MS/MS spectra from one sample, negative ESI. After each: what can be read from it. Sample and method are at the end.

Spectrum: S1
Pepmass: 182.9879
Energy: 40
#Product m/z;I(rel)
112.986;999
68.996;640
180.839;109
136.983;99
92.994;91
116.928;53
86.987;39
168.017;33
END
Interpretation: Ion formula C3HF6O2-; adduct and structure open. Class: Organooxygen compounds. A better scan would help confirm this. Confidence 0.97. tR 8.1 min.
Peak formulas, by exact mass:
m/z 68.996 CF3-
m/z 112.986 C2F3O2-

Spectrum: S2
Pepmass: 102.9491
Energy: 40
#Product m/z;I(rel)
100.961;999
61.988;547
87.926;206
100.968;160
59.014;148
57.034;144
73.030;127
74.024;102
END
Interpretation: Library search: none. No confident formula. The spectrum may be mixed. tR 8.2 min.

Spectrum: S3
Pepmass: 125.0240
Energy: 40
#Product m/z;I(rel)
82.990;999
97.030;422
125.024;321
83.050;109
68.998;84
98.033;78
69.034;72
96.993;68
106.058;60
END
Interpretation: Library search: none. No confident formula. Neutral losses: CO to 97.030. tR 8.2 min.

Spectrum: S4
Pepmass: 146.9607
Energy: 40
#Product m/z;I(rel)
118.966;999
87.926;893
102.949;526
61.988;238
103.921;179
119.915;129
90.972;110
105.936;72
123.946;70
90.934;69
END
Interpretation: Likely inorganic or metal-containing ion. Confidence 0.80. The spectrum may be mixed. tR 8.2 min.

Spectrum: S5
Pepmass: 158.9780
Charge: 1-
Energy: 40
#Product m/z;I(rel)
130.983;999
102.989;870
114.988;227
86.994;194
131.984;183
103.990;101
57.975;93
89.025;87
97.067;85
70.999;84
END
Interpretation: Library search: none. No confident formula. Neutral losses: CO to 130.983, CO2 to 114.988. tR 8.2 min.

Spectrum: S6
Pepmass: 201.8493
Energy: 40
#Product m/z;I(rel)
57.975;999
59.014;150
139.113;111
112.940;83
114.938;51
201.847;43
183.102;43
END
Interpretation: Likely inorganic or metal-containing ion. Confidence 0.80. The spectrum may be mixed. tR 8.2 min.

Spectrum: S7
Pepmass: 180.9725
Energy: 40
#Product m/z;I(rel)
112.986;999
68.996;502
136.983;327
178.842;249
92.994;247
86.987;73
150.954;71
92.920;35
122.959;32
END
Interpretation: [M-H+HCOONa]- of C2HF3O2, probably Trifluoroacetic acid, O=C(O)C(F)(F)F. This ion alone may not settle the call. Confidence 0.75. tR 8.1 min.
Peak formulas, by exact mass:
m/z 68.996 CF3-
m/z 86.987 CHFNaO2-
m/z 112.986 C2F3O2-
m/z 136.983 C2HF3NaO2-

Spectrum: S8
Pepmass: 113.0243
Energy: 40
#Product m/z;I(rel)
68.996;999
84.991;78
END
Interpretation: Tentative composition C5H5O3-. Much of the strong signal is not assigned to this ion. The spectrum may be mixed. tR 8.2 min.

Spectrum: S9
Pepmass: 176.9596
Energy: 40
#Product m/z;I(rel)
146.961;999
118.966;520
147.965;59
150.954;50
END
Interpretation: Likely inorganic or metal-containing ion. Confidence 0.80. The spectrum may be mixed. tR 8.1 min.

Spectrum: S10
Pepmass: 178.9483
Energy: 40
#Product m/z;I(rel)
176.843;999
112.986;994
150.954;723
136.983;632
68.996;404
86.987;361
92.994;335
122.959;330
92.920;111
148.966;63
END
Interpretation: Likely inorganic or metal-containing ion. Confidence 0.80. The spectrum may be mixed. tR 8.2 min.

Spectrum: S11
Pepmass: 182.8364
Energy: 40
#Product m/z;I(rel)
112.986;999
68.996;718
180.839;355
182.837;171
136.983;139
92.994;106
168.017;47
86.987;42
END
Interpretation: Likely inorganic or metal-containing ion. Confidence 0.80. The spectrum may be mixed. tR 8.1 min.

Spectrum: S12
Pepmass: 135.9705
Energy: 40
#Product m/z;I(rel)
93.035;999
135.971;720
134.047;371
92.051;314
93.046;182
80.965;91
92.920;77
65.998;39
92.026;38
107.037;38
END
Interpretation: C2H2NO4S-; most likely C2H3NO4S as [M-H]-. No structure assigned. tR 8.1 min.

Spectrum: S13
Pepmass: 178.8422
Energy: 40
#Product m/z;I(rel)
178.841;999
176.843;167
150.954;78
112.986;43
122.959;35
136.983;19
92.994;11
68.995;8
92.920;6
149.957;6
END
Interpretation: Likely inorganic or metal-containing ion. Confidence 0.80. tR 8.1 min.

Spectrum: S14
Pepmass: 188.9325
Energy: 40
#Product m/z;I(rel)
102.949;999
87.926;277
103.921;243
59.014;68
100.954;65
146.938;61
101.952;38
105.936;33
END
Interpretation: Likely inorganic or metal-containing ion. Confidence 0.80. tR 8.2 min.

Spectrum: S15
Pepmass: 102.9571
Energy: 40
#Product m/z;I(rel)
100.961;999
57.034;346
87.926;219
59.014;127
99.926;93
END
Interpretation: Likely inorganic or metal-containing ion. Confidence 0.65. The spectrum may be mixed. tR 8.1 min.

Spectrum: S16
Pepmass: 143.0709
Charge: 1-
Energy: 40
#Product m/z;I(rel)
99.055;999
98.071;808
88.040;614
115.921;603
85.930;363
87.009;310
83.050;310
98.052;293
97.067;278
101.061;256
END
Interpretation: Ion formula C7H11O3-; adduct and structure open. Much of the strong signal is not assigned to this ion. The spectrum may be mixed. tR 8.1 min.

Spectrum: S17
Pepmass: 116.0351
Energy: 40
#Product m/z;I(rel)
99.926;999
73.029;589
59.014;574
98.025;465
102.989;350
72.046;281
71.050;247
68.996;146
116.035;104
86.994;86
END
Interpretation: C4H6NO3-; most likely C4H7NO3 as [M-H]-. No structure assigned. Confidence 0.86. tR 8.2 min.
Structure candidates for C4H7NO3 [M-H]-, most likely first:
Succinamic acid, NC(=O)CCC(=O)O (30%)
4-hydroxy-5-methyl-1,3-oxazolidin-2-one, CC1OC(=O)NC1O (5%)
none of these (65%)
Peak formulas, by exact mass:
m/z 59.014 C2H3O2-
m/z 72.046 C3H6NO-
m/z 73.029 C3H5O2-
m/z 98.025 C4H4NO2-
m/z 116.035 precursor

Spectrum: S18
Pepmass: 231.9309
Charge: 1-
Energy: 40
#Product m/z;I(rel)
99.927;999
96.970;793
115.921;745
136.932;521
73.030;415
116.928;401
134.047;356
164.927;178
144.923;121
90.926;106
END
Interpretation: Likely inorganic or metal-containing ion. Confidence 0.80. tR 8.1 min.

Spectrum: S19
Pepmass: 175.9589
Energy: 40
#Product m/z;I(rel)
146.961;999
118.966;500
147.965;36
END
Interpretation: Likely inorganic or metal-containing ion. Confidence 0.80. tR 8.2 min.

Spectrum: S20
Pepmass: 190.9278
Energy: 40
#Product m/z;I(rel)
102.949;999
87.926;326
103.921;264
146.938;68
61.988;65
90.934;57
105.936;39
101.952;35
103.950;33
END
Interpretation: Likely inorganic or metal-containing ion. Confidence 0.80. tR 8.2 min.

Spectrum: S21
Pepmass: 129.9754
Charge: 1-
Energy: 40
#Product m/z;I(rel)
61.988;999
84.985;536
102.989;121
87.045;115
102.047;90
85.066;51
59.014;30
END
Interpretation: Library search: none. No confident formula. tR 8.1 min.

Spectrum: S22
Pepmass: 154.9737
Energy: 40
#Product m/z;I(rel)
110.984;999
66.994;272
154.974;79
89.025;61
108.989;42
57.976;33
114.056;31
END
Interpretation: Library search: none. No confident formula. Neutral losses: CO2 to 110.984. tR 8.2 min.

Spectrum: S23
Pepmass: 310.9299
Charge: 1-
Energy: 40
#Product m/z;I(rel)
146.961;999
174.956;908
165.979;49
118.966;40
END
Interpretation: Likely inorganic or metal-containing ion. Confidence 0.80. tR 8.2 min.

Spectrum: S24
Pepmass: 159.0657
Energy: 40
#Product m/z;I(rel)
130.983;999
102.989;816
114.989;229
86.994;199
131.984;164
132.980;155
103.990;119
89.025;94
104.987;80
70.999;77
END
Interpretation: Tentative composition C7H11O4-. This spectrum alone may not be enough to confirm it. Much of the strong signal is not assigned to this ion. The spectrum may be mixed. tR 8.1 min.

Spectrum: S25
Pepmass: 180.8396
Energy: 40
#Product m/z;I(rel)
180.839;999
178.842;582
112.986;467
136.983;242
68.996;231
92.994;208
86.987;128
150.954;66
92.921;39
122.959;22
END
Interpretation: Likely inorganic or metal-containing ion. Confidence 0.80. The spectrum may be mixed. tR 8.2 min.

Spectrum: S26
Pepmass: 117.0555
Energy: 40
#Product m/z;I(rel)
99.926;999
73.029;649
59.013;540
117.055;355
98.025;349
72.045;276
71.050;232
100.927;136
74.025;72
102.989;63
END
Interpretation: Ion formula C5H9O3-; adduct and structure open. The spectrum may be mixed. tR 8.1 min.

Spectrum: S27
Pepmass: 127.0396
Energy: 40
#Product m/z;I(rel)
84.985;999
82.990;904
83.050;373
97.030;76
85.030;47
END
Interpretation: Tentative composition C6H7O3-. The spectrum may be mixed. tR 8.1 min.

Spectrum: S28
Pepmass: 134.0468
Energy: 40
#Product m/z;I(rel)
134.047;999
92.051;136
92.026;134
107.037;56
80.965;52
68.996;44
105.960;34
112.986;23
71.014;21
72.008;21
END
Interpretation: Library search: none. No confident formula. Neutral losses: HCN to 107.037. tR 8.1 min.

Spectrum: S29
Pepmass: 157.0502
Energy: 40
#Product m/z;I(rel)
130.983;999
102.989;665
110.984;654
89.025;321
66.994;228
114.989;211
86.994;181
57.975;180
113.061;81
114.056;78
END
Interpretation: Tentative composition C7H9O4-. Much of the strong signal is not assigned to this ion. The spectrum may be mixed. tR 8.2 min.

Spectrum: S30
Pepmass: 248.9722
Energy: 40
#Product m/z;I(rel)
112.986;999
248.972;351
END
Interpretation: Likely inorganic or metal-containing ion. A better scan would help confirm this. Confidence 0.78. The spectrum may be mixed. tR 8.1 min.

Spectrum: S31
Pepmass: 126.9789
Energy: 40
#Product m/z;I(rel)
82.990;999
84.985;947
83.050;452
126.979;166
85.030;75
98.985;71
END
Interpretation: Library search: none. No confident formula. Neutral losses: CO2 to 82.990. The spectrum may be mixed. tR 8.1 min.

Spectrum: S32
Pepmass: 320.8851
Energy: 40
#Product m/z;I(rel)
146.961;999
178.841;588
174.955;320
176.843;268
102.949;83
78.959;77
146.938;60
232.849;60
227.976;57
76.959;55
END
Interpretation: Likely inorganic or metal-containing ion. Confidence 0.80. tR 8.1 min.

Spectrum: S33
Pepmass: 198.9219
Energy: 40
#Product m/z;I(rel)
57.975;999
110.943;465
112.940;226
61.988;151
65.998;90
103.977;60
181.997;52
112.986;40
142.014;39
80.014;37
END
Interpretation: Likely inorganic or metal-containing ion. Confidence 0.80. tR 8.1 min.

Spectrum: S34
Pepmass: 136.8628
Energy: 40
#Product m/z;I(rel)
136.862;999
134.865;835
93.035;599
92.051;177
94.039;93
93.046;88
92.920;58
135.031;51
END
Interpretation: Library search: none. No confident formula. The spectrum may be mixed. tR 8.1 min.

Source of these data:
Species: Caenorhabditis elegans
This injection: treatment: heat shock; method: negative mode; fraction: 4-4.5 min; fractionation: fraction 4-4.5 min
Title: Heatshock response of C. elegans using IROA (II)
